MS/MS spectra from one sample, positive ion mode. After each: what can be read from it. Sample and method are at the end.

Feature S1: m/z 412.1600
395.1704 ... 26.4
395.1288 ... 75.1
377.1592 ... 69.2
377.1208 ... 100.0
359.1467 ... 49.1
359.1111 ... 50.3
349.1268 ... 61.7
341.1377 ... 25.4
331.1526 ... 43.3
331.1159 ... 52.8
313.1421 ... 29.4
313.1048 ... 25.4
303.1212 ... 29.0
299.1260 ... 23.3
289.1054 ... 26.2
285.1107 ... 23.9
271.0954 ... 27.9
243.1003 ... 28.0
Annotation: Ion C19H26NO9+, likely [M+NH4]+ of C19H22O9; structure open. Elutes at 262 s.
Fragment ions: 243.1003 C15H15O3+; 271.0954 C16H15O4+; 285.1107 C17H17O4+; 289.1054 C16H17O5+; 299.1260 C18H19O4+; 303.1212 C17H19O5+; 313.1048 C18H17O5+ (CH9NO4 lost); 331.1159 C18H19O6+ (CH7NO3 lost); 349.1268 C18H21O7+ (CH5NO2 lost); 359.1111 C19H19O7+ (2 H2O + NH3 lost); 377.1208 C19H21O8+ (H2O + NH3 lost)

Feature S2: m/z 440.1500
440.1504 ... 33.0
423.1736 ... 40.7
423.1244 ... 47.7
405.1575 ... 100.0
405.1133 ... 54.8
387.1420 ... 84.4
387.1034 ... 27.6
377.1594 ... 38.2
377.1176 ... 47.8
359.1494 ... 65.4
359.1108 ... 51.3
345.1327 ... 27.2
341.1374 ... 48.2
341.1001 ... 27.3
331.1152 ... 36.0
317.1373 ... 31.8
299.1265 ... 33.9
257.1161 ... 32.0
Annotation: Mass differences fit NH3 to 423.1244, H2O + NH3 to 405.1133. Elutes at 266 s.

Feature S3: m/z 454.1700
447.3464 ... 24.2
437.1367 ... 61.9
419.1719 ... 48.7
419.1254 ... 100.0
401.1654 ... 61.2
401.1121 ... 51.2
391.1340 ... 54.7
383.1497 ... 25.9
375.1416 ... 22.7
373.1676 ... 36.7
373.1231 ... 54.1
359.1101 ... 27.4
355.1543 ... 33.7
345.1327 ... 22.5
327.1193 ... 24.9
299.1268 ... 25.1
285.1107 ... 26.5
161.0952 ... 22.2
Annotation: Ion formula probably C21H28NO10+. Elutes at 267 s.
Fragment ions: 161.0952 C11H13O+; 285.1107 C17H17O4+; 299.1268 C18H19O4+; 345.1327 C19H21O6+; 359.1101 C19H19O7+ (C2H9NO3 lost); 375.1416 C20H23O7+ (CH5NO3 lost); 401.1654 C18H27NO9+•

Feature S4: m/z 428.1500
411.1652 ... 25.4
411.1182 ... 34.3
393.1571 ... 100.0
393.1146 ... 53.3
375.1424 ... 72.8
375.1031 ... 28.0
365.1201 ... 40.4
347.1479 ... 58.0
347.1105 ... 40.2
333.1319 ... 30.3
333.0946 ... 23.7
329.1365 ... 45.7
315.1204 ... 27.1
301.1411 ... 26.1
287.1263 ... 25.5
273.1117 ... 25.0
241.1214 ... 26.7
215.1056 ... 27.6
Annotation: Mass differences fit H2O + NH3 to 393.1146. Elutes at 268 s.

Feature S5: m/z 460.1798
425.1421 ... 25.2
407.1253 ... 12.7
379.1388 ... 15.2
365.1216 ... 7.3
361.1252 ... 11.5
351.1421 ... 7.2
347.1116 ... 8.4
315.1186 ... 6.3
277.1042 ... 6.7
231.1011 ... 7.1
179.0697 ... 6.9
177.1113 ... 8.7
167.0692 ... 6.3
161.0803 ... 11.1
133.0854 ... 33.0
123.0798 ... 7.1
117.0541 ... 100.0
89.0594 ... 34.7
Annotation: Ion C20H30NO11+, likely [M+NH4]+ of C20H26O11; structure open. Elutes at 269 s.
Fragment ions: 89.0594 C4H9O2+; 117.0541 C5H9O3+; 123.0798 C8H11O+; 133.0854 C6H13O3+; 161.0803 C7H13O4+; 167.0692 C9H11O3+; 177.1113 C8H17O4+; 179.0697 C10H11O3+; 231.1011 C14H15O3+; 347.1116 C18H19O7+; 351.1421 C18H23O7+; 365.1216 C18H21O8+ (C2H9NO3 lost); 379.1388 C19H23O8+ (CH7NO3 lost); 425.1421 C20H25O10+ (H2O + NH3 lost)

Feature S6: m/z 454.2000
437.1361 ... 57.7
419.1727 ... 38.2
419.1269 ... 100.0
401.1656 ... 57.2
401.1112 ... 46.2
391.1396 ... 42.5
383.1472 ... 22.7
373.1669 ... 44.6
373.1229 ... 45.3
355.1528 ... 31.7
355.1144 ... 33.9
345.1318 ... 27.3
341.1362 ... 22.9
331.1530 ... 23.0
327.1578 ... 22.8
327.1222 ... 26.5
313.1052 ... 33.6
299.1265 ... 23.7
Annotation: Reads as metal adduct ion. Elutes at 270 s.

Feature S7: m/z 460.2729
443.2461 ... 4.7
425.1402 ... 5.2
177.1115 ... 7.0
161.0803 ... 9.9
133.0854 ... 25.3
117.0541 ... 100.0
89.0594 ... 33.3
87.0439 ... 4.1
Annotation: Likely COC(=O)COCCOCCOCCOCCOCCOCCOCCOCCO (C19H38O11, [M+NH4]+). Elutes at 271 s.
Fragment ions: 87.0439 C4H7O2+; 89.0594 C4H9O2+ from *CCOCCO; 117.0541 C5H9O3+; 133.0854 C6H13O3+ from *CCOCCOCCO; 161.0803 C7H13O4+; 177.1115 C8H17O4+ from *CCOCCOCCOCCO; 443.2461 C19H39O11+ (NH3 lost)
Structure candidates for C19H38O11 [M+NH4]+, most likely first: COC(=O)COCCOCCOCCOCCOCCOCCOCCOCCO: 72%; O=C(O)CCOCCOCCOCCOCCOCCOCCOCCOCCO: 5%; something else: 23%

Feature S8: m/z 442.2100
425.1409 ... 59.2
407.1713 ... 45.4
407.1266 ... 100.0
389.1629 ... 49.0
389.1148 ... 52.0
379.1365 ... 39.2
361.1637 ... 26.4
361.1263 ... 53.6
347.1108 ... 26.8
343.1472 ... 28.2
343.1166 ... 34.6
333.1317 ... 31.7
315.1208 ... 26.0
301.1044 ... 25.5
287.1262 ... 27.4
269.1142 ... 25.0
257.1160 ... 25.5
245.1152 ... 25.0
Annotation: Reads as calcium adduct ion (CaC17H39N2O6Cl+). Elutes at 273 s.

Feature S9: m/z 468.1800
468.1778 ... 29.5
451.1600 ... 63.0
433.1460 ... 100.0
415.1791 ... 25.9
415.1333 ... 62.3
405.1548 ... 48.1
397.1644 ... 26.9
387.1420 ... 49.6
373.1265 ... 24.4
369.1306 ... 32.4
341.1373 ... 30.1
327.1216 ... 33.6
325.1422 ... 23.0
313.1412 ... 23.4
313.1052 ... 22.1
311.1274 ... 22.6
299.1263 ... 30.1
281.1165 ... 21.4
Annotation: Ion formula probably C20H31NNaO10+. Another ion of the same compound would help confirm this. Elutes at 275 s.
Fragment ions: 281.1165 C18H17O3+; 299.1263 C18H19O4+; 311.1274 C19H19O4+; 313.1052 C18H17O5+; 327.1216 C19H19O5+; 373.1265 C20H21O7+ (H10NNaO3 lost); 468.1778 C20H31NNaO10+ precursor

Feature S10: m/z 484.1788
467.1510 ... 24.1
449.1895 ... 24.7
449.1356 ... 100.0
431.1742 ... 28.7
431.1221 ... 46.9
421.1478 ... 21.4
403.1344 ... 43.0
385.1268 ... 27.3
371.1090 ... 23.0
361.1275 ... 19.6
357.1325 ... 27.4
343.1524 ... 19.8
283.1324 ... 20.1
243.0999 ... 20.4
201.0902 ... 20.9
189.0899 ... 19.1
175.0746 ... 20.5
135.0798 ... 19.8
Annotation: Ion C22H30NO11+, likely [M+NH4]+ of C22H26O11; structure open. Elutes at 277 s.
Fragment ions: 135.0798 C9H11O+; 175.0746 C11H11O2+; 189.0899 C12H13O2+; 201.0902 C13H13O2+; 243.0999 C15H15O3+; 283.1324 C18H19O3+; 343.1524 C20H23O5+; 357.1325 C20H21O6+; 361.1275 C19H21O7+; 385.1268 C21H21O7+ (CH9NO4 lost); 421.1478 C21H25O9+ (CH5NO2 lost); 467.1510 C22H27O11+ (NH3 lost)

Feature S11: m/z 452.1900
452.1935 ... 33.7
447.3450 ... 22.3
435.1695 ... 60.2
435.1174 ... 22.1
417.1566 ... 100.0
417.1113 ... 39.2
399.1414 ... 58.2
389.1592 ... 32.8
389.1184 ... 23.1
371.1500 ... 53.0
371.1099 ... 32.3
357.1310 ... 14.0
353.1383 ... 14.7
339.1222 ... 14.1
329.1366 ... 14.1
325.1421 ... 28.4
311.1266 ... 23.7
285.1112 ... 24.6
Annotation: Ion C22H30NO9+, likely [M+NH4]+ of C22H26O9; structure open. Elutes at 278 s.
Fragment ions: 285.1112 C17H17O4+; 311.1266 C19H19O4+; 325.1421 C20H21O4+; 329.1366 C19H21O5+; 339.1222 C20H19O5+; 353.1383 C21H21O5+ (CH9NO4 lost); 357.1310 C20H21O6+ (C2H9NO3 lost); 371.1099 C20H19O7+ (C2H11NO2 lost); 389.1592 C21H25O7+ (CH5NO2 lost); 399.1414 C22H23O7+ (2 H2O + NH3 lost); 452.1935 C22H30NO9+ precursor

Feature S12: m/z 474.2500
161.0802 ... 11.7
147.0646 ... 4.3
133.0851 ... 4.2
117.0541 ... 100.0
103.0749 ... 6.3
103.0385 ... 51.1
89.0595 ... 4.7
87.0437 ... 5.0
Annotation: Likely COC(=O)COCCOCCOCCOCCOCCOCCOCCOCC(=O)O (C19H36O12, [M+NH4]+). Likely class: Carboxylic acids and derivatives. Elutes at 279 s.
Fragment ions: 87.0437 C4H7O2+; 89.0595 C4H9O2+; 103.0385 C4H7O3+; 103.0749 C5H11O2+; 117.0541 C5H9O3+ from *CCOCC(=O)OC; 133.0851 C6H13O3+; 147.0646 C6H11O4+; 161.0802 C7H13O4+ from *CCOCCOCC(=O)OC
Structure candidates for C19H36O12 [M+NH4]+, most likely first: COC(=O)COCCOCCOCCOCCOCCOCCOCCOCC(=O)O: 72%; something else: 28%

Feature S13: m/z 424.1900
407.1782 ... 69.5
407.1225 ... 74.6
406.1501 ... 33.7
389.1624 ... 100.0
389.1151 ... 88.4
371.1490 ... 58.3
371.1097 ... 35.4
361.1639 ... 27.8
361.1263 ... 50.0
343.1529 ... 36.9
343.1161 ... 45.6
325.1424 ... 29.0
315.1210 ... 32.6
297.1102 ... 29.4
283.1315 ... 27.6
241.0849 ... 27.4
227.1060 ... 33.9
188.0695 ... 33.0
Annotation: Reads as metal adduct ion. Elutes at 280 s.

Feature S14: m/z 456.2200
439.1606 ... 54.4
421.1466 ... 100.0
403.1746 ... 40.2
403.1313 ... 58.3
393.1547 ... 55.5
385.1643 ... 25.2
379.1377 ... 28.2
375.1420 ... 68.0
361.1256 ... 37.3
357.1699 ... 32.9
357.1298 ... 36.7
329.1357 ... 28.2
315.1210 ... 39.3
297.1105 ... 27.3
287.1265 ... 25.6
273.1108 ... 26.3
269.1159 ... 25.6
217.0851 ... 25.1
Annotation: Ion C22H34NO9+, likely [M+NH4]+ of C22H30O9; structure open. Elutes at 281 s.

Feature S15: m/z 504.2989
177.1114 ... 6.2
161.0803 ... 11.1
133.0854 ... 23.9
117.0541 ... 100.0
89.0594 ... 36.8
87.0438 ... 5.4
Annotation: Likely COC(=O)COCCOCCOCCOCCOCCOCCOCCOCCOCCO (C21H42O12, [M+NH4]+). Elutes at 283 s.
Fragment ions: 87.0438 C4H7O2+; 89.0594 C4H9O2+ from *CCOCCO; 117.0541 C5H9O3+; 133.0854 C6H13O3+ from *CCOCCOCCO; 161.0803 C7H13O4+; 177.1114 C8H17O4+ from *CCOCCOCCOCCO
Structure candidates for C21H42O12 [M+NH4]+, most likely first: COC(=O)COCCOCCOCCOCCOCCOCCOCCOCCOCCO: 79%; something else: 21%

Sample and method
Source given for the study: environmental samples
Mass spectrometer: Q Exactive
Study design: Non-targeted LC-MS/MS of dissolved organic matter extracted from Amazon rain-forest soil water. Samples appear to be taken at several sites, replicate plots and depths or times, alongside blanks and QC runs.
Run details: extract: solid phase extraction (PPL), methanol; material: soil dissolved organic matter; method: C18 reverse phase, positive mode, Q Exactive; setting: Amazon rain-forest soil
Study: Soil DOM
MassIVE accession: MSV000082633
